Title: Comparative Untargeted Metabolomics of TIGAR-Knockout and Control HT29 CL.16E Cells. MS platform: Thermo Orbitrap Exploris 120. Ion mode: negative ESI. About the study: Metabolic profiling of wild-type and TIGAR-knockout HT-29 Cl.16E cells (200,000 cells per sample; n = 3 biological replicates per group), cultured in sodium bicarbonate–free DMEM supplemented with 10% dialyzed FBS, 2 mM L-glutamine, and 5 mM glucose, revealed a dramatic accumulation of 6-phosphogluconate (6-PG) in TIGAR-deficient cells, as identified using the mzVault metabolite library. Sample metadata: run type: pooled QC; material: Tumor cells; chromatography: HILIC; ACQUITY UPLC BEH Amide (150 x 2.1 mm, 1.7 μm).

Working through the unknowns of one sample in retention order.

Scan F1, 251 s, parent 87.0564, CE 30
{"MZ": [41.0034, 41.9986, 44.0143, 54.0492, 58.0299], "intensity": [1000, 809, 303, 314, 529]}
Likely formula C3H8N2O ([M-H]-, ion C3H7N2O-). The spectrum may be mixed.
Fragment ions: 41.0034 C2HO- loss of CH6N2 | 41.9986 CNO- loss of C2H7N | 44.0143 CH2NO- loss of C2H5N | 58.0299 C2H4NO- loss of CH3N

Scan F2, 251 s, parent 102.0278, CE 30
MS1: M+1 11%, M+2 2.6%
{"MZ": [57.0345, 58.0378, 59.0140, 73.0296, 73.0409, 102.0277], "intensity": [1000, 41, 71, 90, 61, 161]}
Likely formula C4H6O3 ([M-H]-, ion C4H5O3-). What was isolated is the M+1 isotope of that ion.

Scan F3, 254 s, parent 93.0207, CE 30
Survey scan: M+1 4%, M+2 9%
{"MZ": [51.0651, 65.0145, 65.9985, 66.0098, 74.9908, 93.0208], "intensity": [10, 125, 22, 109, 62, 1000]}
Likely formula C3H2N4 ([M-H]-, ion C3HN4-).

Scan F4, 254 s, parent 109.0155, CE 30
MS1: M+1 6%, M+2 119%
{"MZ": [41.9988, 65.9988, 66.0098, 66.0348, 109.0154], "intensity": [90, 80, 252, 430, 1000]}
Ion formula C3HN4O-; adduct and structure open.

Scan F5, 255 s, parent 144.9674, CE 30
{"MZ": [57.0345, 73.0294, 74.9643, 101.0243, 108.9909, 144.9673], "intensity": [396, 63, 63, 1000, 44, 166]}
Tentative composition C3HClF3O-. This spectrum alone may not be enough to confirm it. Some main peaks are unassigned, so the spectrum may be mixed. The spectrum may be mixed.

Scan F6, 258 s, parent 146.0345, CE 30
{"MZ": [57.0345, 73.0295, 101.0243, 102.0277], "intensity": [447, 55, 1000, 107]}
Small ions: 101.0243 C4H5O3-, 73.0295 C3H5O2-. No confident formula. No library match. The spectrum may be mixed.

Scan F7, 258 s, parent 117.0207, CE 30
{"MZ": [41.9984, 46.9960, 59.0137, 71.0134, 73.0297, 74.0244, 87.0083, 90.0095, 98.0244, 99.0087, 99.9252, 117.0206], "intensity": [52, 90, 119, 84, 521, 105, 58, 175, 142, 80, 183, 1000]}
Mass differences fit HCN to 90.0095, CO2 to 73.0297. Small ions: 99.0087 C4H3O3-, 87.0083 C3H3O3-, 73.0297 C3H5O2-, 71.0134 C3H3O2-, 59.0137 C2H3O2-. No confident formula. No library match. The spectrum may be mixed.

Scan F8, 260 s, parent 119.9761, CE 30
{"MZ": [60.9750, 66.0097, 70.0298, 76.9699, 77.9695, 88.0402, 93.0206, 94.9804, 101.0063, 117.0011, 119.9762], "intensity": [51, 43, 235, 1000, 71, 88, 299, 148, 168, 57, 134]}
Likely formula C2H3NO3S ([M-H]-, ion C2H2NO3S-). The spectrum may be mixed.
Fragment ions: 60.9750 CHOS- loss of CHNO2 | 76.9699 CHO2S- loss of HNCO | 119.9762 C2H2NO3S- (precursor)
Possible structures for C2H3NO3S [M-H]- (probability): 1,1-dioxothiazetidin-3-one, O=C1CS(=O)(=O)N1 (18%) | N-(oxomethylidene)methanesulfonamide, CS(=O)(=O)N=C=O (18%) | none of these (64%)

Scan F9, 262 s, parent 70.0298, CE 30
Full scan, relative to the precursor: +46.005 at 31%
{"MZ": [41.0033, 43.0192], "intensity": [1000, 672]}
Ion formula C3H4NO-; adduct and structure open. Another ion of the same compound would help confirm this.
Fragment ions: 41.0033 C2HO- loss of CH3N | 43.0192 C2H3O- loss of HCN

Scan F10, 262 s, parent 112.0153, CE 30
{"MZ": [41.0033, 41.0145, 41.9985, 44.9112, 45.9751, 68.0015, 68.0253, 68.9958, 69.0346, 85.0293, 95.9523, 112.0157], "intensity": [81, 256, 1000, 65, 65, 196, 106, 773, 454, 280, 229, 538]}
Likely formula C3H3N3O2 ([M-H]-, ion C3H2N3O2-). The spectrum may be mixed.

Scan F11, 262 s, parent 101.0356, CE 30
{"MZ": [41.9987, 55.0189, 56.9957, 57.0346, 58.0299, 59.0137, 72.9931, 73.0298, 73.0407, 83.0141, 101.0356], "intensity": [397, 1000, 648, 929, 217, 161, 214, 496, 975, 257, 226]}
Likely formula C3H6N2O2 ([M-H]-, ion C3H5N2O2-). The spectrum may be mixed.

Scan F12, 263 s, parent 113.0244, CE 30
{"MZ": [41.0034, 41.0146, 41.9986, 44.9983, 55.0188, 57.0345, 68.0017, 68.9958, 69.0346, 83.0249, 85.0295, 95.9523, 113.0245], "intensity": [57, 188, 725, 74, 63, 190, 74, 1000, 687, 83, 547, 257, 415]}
Ion formula C5H5O3-; adduct and structure open. The spectrum may be mixed.

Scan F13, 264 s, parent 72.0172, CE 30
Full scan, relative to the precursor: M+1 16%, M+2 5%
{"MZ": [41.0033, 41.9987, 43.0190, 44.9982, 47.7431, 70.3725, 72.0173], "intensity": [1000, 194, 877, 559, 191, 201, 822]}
Tentatively Acrylic acid, C=CC(=O)O (C3H4O2, [M-H]-). What was isolated is the M+1 isotope of that ion.

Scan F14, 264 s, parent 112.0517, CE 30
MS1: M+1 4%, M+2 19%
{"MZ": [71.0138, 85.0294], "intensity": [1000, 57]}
Tentative composition C4H6N3O-.

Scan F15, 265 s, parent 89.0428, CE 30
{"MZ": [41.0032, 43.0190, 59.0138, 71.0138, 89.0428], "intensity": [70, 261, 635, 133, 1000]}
Tentative composition C4H9S-. The spectrum may be mixed.

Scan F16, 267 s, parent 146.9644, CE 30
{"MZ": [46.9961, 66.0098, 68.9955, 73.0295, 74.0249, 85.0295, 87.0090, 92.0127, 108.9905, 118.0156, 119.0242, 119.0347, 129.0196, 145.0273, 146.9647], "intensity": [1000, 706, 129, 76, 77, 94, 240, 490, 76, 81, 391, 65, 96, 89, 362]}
No confident formula. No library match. The spectrum may be mixed.

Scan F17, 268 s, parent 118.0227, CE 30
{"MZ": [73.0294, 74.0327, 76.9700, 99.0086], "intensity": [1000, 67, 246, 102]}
Ion formula C4H5O4-; adduct and structure open. What was isolated is the M+1 isotope of that ion. The spectrum may be mixed.

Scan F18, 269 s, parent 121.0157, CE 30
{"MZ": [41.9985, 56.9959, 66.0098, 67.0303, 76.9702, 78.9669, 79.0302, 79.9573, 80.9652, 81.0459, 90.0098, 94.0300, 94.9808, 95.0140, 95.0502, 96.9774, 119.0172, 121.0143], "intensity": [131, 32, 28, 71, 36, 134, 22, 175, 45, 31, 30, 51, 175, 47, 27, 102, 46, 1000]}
Tentative composition C4HN4O-. This spectrum alone may not be enough to confirm it. The spectrum may be mixed.

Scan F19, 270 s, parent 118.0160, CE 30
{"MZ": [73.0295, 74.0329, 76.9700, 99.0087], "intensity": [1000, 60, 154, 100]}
No confident formula. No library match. The spectrum may be mixed.

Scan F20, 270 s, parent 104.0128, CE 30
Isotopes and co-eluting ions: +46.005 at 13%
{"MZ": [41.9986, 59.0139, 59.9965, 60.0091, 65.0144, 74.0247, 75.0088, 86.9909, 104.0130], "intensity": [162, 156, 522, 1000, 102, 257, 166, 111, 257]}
Small ions: 75.0088 C2H3O3-, 59.0139 C2H3O2-. No confident formula. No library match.

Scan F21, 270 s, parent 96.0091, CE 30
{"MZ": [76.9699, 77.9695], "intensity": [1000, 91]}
Tentative composition C4H2NO2-. Some main peaks are unassigned, so the spectrum may be mixed. The spectrum may be mixed.

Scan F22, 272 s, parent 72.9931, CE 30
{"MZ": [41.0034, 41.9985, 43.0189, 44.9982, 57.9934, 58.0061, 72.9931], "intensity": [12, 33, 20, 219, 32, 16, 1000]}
Likely formula C2H2O3 ([M-H]-, ion C2HO3-). The spectrum may be mixed.
Fragment ions: 44.9982 CHO2- loss of CO | 72.9931 C2HO3- (precursor)
Possible structures for C2H2O3 [M-H]- (probability): glyoxylate, O=CC(=O)O (23%) | 3-hydroxyoxiran-2-one, O=C1OC1O (5%) | 2,4-dioxabicyclo[1.1.0]butan-1-ol, OC12OC1O2 (5%) | dioxet-3-ol, Oc1coo1 (3%) | none of these (64%)

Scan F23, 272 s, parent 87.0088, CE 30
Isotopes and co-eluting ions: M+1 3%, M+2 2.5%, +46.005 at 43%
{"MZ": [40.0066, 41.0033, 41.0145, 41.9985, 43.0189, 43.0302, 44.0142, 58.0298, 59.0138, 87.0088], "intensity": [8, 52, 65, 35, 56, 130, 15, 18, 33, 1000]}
Ion formula C3H3O3-; adduct and structure open.

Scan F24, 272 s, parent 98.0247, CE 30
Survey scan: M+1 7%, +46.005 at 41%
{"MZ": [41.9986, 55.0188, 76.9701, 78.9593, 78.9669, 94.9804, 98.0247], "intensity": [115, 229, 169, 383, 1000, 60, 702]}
Tentative composition C4H4NO2-.

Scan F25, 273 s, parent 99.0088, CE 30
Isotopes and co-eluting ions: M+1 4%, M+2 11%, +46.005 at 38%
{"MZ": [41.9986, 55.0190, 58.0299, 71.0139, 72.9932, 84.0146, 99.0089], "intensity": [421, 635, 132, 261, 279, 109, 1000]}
Likely formula C4H4O3 ([M-H]-, ion C4H3O3-).
Fragment ions: 55.0190 C3H3O- loss of CO2 | 71.0139 C3H3O2- loss of CO | 72.9932 C2HO3- loss of C2H2 | 99.0089 C4H3O3- (precursor)
Possible structures for C4H4O3 [M-H]- (probability): Succinic anhydride, O=C1CCC(=O)O1 (20%) | 2-hydroxybut-3-ynoic acid, C#CC(O)C(=O)O (12%) | none of these (68%)
